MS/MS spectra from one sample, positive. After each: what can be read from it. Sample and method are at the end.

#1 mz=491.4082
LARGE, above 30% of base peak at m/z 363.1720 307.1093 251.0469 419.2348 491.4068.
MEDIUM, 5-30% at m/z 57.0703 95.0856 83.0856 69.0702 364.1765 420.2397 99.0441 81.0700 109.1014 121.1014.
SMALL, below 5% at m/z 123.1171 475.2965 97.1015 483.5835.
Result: Fragments with one fitting formula: 121.1014 C9H13+, 109.1014 C8H13+, 99.0441 C5H7O2+, 95.0856 C7H11+, 83.0856 C6H11+, 81.0700 C6H9+, 69.0702 C5H9+, 57.0703 C4H9+. tR 364 s.

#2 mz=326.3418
LARGE, above 30% of base peak at m/z 326.3419 [precursor].
MEDIUM, 5-30% at m/z 256.2636 [C16H34NO+ (loss of C5H10)] 57.0704 [C4H9+] 158.1543 [C9H20NO+] 310.3109 [C20H40NO+ (loss of CH4)] 93.0368.
SMALL, below 5% at m/z 71.0859 [C5H11+] 69.0701 [C5H9+] 233.8998 83.0857 [C6H11+] 286.3104 [C18H40NO+ (loss of C3H4)] 95.0856 [C7H11+] 284.2946 [C18H38NO+ (loss of C3H6)] 85.1014 [C6H13+] 81.0701 [C6H9+] 261.8951 65.9809.
Result: Tentatively N-heptyltetradecanamide, CCCCCCCCCCCCCC(=O)NCCCCCCC or a related isomer (C21H43NO, [M+H]+). tR 365 s.
Ranked candidates for C21H43NO [M+H]+: 16% N-dodecylnonanamide, CCCCCCCCCCCCNC(=O)CCCCCCCC | 6% amylamine-C16:0, CCCCCCCCCCCCCCCC(=O)NCCCCC | 4% N-heptyltetradecanamide, CCCCCCCCCCCCCC(=O)NCCCCCCC | 4% N-(3-methylbutyl)hexadecanamide, CCCCCCCCCCCCCCCC(=O)NCCC(C)C | 70% something else

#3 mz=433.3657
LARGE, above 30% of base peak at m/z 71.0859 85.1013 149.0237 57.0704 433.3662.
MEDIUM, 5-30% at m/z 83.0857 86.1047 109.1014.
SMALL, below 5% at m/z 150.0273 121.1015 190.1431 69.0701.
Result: Fragments with one fitting formula: 109.1014 C8H13+, 85.1013 C6H13+, 83.0857 C6H11+, 71.0859 C5H11+, 57.0704 C4H9+. Formula candidates: C26H50NaO3+, score 0.15. tR 371 s.

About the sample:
Species: Mus musculus
Acquired on: Q Exactive
Material: blood plasma
Time: 10 weeks
Study: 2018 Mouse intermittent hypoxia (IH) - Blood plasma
